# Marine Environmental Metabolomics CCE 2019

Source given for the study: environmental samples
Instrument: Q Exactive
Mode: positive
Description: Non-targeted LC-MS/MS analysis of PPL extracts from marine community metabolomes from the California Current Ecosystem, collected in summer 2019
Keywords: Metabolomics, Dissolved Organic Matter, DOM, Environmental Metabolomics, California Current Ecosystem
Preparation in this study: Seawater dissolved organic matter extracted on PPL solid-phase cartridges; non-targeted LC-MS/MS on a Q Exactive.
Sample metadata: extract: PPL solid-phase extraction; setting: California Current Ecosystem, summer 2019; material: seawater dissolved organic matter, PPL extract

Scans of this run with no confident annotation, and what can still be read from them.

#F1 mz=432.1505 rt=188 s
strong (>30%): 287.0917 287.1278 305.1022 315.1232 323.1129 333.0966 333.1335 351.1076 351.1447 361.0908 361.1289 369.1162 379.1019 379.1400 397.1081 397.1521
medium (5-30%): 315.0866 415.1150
Best ion formula, uncertain: C18H26NO11+. This ion alone may not settle the call.

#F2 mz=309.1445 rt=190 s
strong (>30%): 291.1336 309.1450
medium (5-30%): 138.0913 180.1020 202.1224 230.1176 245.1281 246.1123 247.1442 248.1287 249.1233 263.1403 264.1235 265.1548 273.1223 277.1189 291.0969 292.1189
The ion is C15H21N2O5+. Estimated probability 1.00.
Annotated peaks: 138.0913: C8H12NO+ loss of C7H9NO4; 180.1020: C10H14NO2+ loss of C5H7NO3; 230.1176: C14H16NO2+ loss of CH5NO3; 247.1442: C14H19N2O2+ loss of CH2O3; 248.1287: C14H18NO3+ loss of CH3NO2; 263.1403: C14H19N2O3+ loss of CH2O2; 264.1235: C14H18NO4+ loss of CH3NO; 265.1548: C14H21N2O3+ loss of CO2; 277.1189: C14H17N2O4+ loss of CH4O; 292.1189: C15H18NO5+ loss of NH3; 309.1450: precursor

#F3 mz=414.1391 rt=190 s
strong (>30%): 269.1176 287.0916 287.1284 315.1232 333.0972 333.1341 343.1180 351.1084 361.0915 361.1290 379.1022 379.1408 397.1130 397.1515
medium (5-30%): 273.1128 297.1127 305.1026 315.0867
Ion C18H24NO10+, likely [M+NH4]+ of C18H20O10; structure open. Estimated probability 0.90.
Annotated peaks: 269.1176: C17H17O3+ loss of CH7NO7; 273.1128: C16H17O4+ loss of C2H7NO6; 287.0916: C16H15O5+ loss of C2H9NO5; 287.1284: C17H19O4+ loss of CH5NO6; 305.1026: C16H17O6+ loss of C2H7NO4; 315.0867: C17H15O6+ loss of CH9NO4; 333.0972: C17H17O7+ loss of CH7NO3; 351.1084: C17H19O8+ loss of CH5NO2; 397.1130: C18H21O10+ loss of NH3

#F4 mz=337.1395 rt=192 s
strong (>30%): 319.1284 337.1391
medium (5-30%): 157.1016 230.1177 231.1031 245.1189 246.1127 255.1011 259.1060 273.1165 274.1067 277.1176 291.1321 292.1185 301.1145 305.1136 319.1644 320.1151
Best ion formula, uncertain: C16H21N2O6+. This scan alone may not settle the call.

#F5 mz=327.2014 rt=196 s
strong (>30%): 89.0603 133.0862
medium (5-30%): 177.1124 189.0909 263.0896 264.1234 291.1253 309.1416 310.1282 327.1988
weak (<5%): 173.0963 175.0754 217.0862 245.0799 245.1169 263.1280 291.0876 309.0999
[M+H]+ of C14H30O8; a weak lead is heptaethylene glycol, OCCOCCOCCOCCOCCOCCOCCO or something close to it. Estimated probability 0.70.
Annotated peaks: 89.0603: C4H9O2+; 133.0862: C6H13O3+ loss of C8H18O5; 175.0754: C11H11O2+ loss of C3H20O6; 177.1124: C8H17O4+ loss of C6H14O4
Candidates for C14H30O8 [M+H]+, with the chance of each: heptaethylene glycol, OCCOCCOCCOCCOCCOCCOCCO (14%); not listed (86%)

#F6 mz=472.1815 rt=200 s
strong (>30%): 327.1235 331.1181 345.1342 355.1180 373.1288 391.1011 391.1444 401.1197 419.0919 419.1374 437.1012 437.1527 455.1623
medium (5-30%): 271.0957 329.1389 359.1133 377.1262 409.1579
The ion is C21H30NO11+.

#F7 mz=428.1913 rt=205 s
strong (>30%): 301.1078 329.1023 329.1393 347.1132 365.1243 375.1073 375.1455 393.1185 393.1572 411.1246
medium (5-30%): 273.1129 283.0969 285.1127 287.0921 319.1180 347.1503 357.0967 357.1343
Ion C20H30NO9+, likely [M+NH4]+ of C20H26O9; structure open. Estimated probability 0.96.
Annotated peaks: 283.0969: C17H15O4+ loss of C3H15NO5; 285.1127: C17H17O4+ loss of C3H13NO5; 301.1078: C17H17O5+ loss of C3H13NO4; 319.1180: C17H19O6+ loss of C3H11NO3; 329.1023: C18H17O6+ loss of C2H13NO3; 329.1393: C19H21O5+ loss of CH9NO4; 347.1132: C18H19O7+ loss of C2H11NO2; 347.1503: C19H23O6+ loss of CH7NO3; 357.1343: C20H21O6+ loss of H9NO3; 365.1243: C18H21O8+ loss of C2H9NO; 375.1455: C20H23O7+ loss of 2 H2O + NH3; 393.1572: C20H25O8+ loss of H2O + NH3

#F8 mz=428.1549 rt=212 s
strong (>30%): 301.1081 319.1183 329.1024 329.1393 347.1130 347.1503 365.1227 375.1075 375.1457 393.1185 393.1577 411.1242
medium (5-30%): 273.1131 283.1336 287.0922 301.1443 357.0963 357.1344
Ion C19H26NO10+, likely [M+NH4]+ of C19H22O10; structure open. Estimated probability 0.89.
Annotated peaks: 273.1131: C16H17O4+ loss of C3H9NO6; 283.1336: C18H19O3+ loss of CH7NO7; 287.0922: C16H15O5+ loss of C3H11NO5; 301.1081: C17H17O5+ loss of C2H9NO5; 301.1443: C18H21O4+ loss of CH5NO6; 319.1183: C17H19O6+ loss of C2H7NO4; 329.1024: C18H17O6+ loss of CH9NO4; 347.1130: C18H19O7+ loss of CH7NO3; 375.1075: C19H19O8+ loss of 2 H2O + NH3; 393.1185: C19H21O9+ loss of H2O + NH3

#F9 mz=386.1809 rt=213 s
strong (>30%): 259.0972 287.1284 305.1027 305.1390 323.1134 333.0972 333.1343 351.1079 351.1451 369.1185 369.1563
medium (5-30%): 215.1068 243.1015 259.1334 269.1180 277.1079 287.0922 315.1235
Ion C18H28NO8+, likely [M+NH4]+ of C18H24O8; structure open. Estimated probability 0.99.
Annotated peaks: 243.1015: C15H15O3+ loss of C3H13NO5; 259.0972: C15H15O4+ loss of C3H13NO4; 259.1334: C16H19O3+ loss of C2H9NO5; 269.1180: C17H17O3+ loss of CH11NO5; 277.1079: C15H17O5+ loss of C3H11NO3; 287.0922: C16H15O5+ loss of C2H13NO3; 287.1284: C17H19O4+ loss of CH9NO4; 305.1027: C16H17O6+ loss of C2H11NO2; 305.1390: C17H21O5+ loss of CH7NO3; 315.1235: C18H19O5+ loss of H9NO3; 323.1134: C16H19O7+ loss of C2H9NO; 333.1343: C18H21O6+ loss of 2 H2O + NH3; 351.1451: C18H23O7+ loss of H2O + NH3; 369.1563: C18H25O8+ loss of NH3

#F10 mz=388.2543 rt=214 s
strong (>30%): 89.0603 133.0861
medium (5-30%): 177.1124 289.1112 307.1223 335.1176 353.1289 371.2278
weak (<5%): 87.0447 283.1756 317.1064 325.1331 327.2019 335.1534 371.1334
Likely Octaethylene glycol, OCCOCCOCCOCCOCCOCCOCCOCCO (C16H34O9, [M+NH4]+). Likely class: Organooxygen compounds. Estimated probability 0.88.
Annotated peaks: 87.0447: C4H7O2+; 89.0603: C4H9O2+; 133.0861: C6H13O3+; 177.1124: C8H17O4+; 371.2278: C16H35O9+ loss of NH3
Candidates for C16H34O9 [M+NH4]+, with the chance of each: Octaethylene glycol, OCCOCCOCCOCCOCCOCCOCCOCCO (88%); not listed (12%)

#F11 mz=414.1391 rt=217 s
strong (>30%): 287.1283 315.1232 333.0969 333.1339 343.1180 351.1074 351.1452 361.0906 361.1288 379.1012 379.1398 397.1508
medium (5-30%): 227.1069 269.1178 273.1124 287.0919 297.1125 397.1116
Ion C18H24NO10+, likely [M+NH4]+ of C18H20O10; structure open.

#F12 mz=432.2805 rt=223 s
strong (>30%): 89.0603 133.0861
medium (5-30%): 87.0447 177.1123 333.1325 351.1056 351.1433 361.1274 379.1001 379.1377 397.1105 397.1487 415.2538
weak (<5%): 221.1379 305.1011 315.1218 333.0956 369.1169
Best ion formula, uncertain: C18H42NO10+. This scan alone may not settle the call. Estimated probability 0.84.
Annotated peaks: 87.0447: C4H7O2+; 89.0603: C4H9O2+; 133.0861: C6H13O3+; 177.1123: C8H17O4+; 415.2538: C18H39O10+ loss of NH3

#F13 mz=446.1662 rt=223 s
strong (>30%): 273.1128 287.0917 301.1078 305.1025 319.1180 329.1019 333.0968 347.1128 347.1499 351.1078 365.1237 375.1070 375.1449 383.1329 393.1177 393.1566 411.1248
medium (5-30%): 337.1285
Ion C19H28NO11+, likely [M+NH4]+ of C19H24O11; structure open. Estimated probability 0.90.
Annotated peaks: 273.1128: C16H17O4+ loss of C3H11NO7; 287.0917: C16H15O5+ loss of C3H13NO6; 301.1078: C17H17O5+ loss of C2H11NO6; 305.1025: C16H17O6+ loss of C3H11NO5; 319.1180: C17H19O6+ loss of C2H9NO5; 329.1019: C18H17O6+ loss of CH11NO5; 337.1285: C17H21O7+ loss of C2H7NO4; 347.1128: C18H19O7+ loss of CH9NO4; 351.1078: C17H19O8+ loss of C2H9NO3; 365.1237: C18H21O8+ loss of CH7NO3

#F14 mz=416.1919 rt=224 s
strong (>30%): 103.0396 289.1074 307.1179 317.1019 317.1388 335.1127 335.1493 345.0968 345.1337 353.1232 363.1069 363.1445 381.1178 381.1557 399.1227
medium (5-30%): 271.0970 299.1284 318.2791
Ion C19H30NO9+, likely [M+NH4]+ of C19H26O9; structure open. Estimated probability 0.97.
Annotated peaks: 103.0396: C4H7O3+; 271.0970: C16H15O4+ loss of C3H15NO5; 289.1074: C16H17O5+ loss of C3H13NO4; 299.1284: C18H19O4+ loss of CH11NO5; 307.1179: C16H19O6+ loss of C3H11NO3; 317.1019: C17H17O6+ loss of C2H13NO3; 317.1388: C18H21O5+ loss of CH9NO4; 335.1127: C17H19O7+ loss of C2H11NO2; 335.1493: C18H23O6+ loss of CH7NO3; 345.1337: C19H21O6+ loss of H9NO3; 353.1232: C17H21O8+ loss of C2H9NO; 363.1445: C19H23O7+ loss of 2 H2O + NH3; 381.1557: C19H25O8+ loss of H2O + NH3

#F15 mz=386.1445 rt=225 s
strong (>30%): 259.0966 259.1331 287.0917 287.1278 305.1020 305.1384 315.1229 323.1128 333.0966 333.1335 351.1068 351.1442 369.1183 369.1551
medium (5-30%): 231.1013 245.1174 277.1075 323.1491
Ion C17H24NO9+, likely [M+NH4]+ of C17H20O9; structure open.

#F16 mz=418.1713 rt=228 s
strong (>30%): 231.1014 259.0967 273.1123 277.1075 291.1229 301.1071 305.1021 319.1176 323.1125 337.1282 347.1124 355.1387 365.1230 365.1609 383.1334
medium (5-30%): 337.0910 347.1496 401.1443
Ion C18H28NO10+, likely [M+NH4]+ of C18H24O10; structure open. Estimated probability 0.93.
Annotated peaks: 259.0967: C15H15O4+ loss of C3H13NO6; 273.1123: C16H17O4+ loss of C2H11NO6; 277.1075: C15H17O5+ loss of C3H11NO5; 291.1229: C16H19O5+ loss of C2H9NO5; 301.1071: C17H17O5+ loss of CH11NO5; 305.1021: C16H17O6+ loss of C2H11NO4; 319.1176: C17H19O6+ loss of CH9NO4; 323.1125: C16H19O7+ loss of C2H9NO3; 337.1282: C17H21O7+ loss of CH7NO3; 355.1387: C17H23O8+ loss of CH5NO2; 401.1443: C18H25O10+ loss of NH3

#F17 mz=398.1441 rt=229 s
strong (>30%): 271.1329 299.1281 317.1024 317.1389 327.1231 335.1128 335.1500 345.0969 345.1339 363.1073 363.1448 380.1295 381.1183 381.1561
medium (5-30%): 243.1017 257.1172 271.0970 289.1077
The ion is C18H24NO9+. Estimated probability 0.95.
Annotated peaks: 243.1017: C15H15O3+ loss of C3H9NO6; 257.1172: C16H17O3+ loss of C2H7NO6; 271.0970: C16H15O4+ loss of C2H9NO5; 271.1329: C17H19O3+ loss of CH5NO6; 289.1077: C16H17O5+ loss of C2H7NO4; 317.1024: C17H17O6+ loss of CH7NO3; 335.1128: C17H19O7+ loss of CH5NO2; 345.0969: C18H17O7+ loss of 2 H2O + NH3; 381.1183: C18H21O9+ loss of NH3

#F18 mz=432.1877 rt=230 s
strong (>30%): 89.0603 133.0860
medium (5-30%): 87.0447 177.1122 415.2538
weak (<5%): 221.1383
Best ion formula, uncertain: C19H30NO10+. Estimated probability 0.81.
Annotated peaks: 87.0447: C4H7O2+; 89.0603: C4H9O2+; 133.0860: C6H13O3+; 177.1122: C8H17O4+

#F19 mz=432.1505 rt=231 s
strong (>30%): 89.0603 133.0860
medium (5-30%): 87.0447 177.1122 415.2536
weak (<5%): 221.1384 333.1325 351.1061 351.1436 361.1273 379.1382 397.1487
Best ion formula, uncertain: C18H26NO11+. Estimated probability 0.55.
Annotated peaks: 87.0447: C4H7O2+; 89.0603: C4H9O2+; 133.0860: C6H13O3+; 177.1122: C8H17O4+

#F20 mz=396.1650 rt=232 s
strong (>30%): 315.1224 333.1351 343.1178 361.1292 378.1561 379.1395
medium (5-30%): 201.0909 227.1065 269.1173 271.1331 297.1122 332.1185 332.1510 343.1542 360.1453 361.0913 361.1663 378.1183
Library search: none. No confident formula. Neutral losses: NH3 to 379.1395, H2O to 378.1561, H2O + NH3 to 361.1292, 2 H2O to 360.1453.

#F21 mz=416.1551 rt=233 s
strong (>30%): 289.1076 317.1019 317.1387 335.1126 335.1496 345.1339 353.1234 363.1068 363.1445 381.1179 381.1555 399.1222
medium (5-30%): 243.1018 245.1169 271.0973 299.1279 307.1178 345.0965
Ion C18H26NO10+, likely [M+NH4]+ of C18H22O10; structure open. Estimated probability 0.99.
Annotated peaks: 243.1018: C15H15O3+ loss of C3H11NO7; 271.0973: C16H15O4+ loss of C2H11NO6; 289.1076: C16H17O5+ loss of C2H9NO5; 307.1178: C16H19O6+ loss of C2H7NO4; 317.1019: C17H17O6+ loss of CH9NO4; 335.1126: C17H19O7+ loss of CH7NO3; 353.1234: C17H21O8+ loss of CH5NO2

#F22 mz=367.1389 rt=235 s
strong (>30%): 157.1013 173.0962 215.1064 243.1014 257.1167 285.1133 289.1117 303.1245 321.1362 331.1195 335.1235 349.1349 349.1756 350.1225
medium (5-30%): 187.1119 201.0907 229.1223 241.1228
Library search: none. No confident formula. Neutral losses: 2 H2O to 331.1195, CH2O2 + H2O to 303.1245. Fragments with one fitting formula: 157.1013 C12H13+.

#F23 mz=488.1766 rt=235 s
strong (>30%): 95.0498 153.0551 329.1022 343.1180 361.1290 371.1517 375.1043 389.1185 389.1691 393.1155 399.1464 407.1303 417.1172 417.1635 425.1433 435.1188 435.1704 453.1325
The ion is C21H30NO12+. This scan alone may not settle the call.

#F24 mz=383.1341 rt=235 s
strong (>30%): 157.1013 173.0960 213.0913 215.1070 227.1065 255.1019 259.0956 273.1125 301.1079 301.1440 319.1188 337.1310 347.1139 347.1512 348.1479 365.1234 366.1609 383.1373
Ion C18H23O9+, likely [M+H]+ of C18H22O9; structure open. Estimated probability 0.85.
Annotated peaks: 157.1013: C12H13+; 213.0913: C14H13O2+ loss of C4H10O7; 215.1070: C14H15O2+ loss of C4H8O7; 255.1019: C16H15O3+ loss of C2H8O6; 273.1125: C16H17O4+ loss of C2H6O5; 301.1079: C17H17O5+ loss of CH6O4; 319.1188: C17H19O6+ loss of CH2O2 + H2O; 337.1310: C17H21O7+ loss of CH2O2; 347.1139: C18H19O7+ loss of 2 H2O; 365.1234: C18H21O8+ loss of H2O; 383.1373: precursor

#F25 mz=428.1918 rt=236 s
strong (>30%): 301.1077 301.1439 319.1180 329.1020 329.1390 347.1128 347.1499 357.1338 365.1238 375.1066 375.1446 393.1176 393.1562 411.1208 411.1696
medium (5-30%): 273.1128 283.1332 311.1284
Ion C20H30NO9+, likely [M+NH4]+ of C20H26O9; structure open. Estimated probability 0.96.
Annotated peaks: 283.1332: C18H19O3+ loss of C2H11NO6; 301.1077: C17H17O5+ loss of C3H13NO4; 301.1439: C18H21O4+ loss of C2H9NO5; 311.1284: C19H19O4+ loss of CH11NO5; 319.1180: C17H19O6+ loss of C3H11NO3; 329.1020: C18H17O6+ loss of C2H13NO3; 329.1390: C19H21O5+ loss of CH9NO4; 347.1128: C18H19O7+ loss of C2H11NO2; 347.1499: C19H23O6+ loss of CH7NO3; 357.1338: C20H21O6+ loss of H9NO3; 365.1238: C18H21O8+ loss of C2H9NO; 375.1446: C20H23O7+ loss of 2 H2O + NH3; 393.1562: C20H25O8+ loss of H2O + NH3
